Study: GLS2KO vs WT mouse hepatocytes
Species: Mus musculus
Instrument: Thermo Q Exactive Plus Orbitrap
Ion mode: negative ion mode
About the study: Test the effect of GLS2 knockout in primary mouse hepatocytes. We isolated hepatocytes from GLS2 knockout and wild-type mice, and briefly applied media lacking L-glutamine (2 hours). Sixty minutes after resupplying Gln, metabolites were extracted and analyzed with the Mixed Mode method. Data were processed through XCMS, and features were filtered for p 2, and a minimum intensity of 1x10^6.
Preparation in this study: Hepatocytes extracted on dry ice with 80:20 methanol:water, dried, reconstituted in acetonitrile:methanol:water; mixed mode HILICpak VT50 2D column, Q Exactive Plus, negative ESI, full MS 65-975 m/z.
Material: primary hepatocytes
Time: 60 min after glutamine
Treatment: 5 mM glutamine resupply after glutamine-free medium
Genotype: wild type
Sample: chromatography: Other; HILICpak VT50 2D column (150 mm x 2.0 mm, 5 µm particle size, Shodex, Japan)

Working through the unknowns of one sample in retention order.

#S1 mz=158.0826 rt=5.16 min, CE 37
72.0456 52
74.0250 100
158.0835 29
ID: Likely formula C7H13NO3 ([M-H]-, ion C7H12NO3-). This scan alone may not settle the call.
Peak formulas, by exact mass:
- 72.0456 C3H6NO-
- 74.0250 C2H4NO2-
- 158.0835 precursor

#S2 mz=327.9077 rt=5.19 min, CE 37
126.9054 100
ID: Reads as inorganic or metal-containing ion.

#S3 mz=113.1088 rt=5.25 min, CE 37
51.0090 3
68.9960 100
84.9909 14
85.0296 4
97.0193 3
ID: Tentative composition C6H13N2-. Some main peaks are unassigned, so the spectrum may be mixed. The spectrum may be mixed.
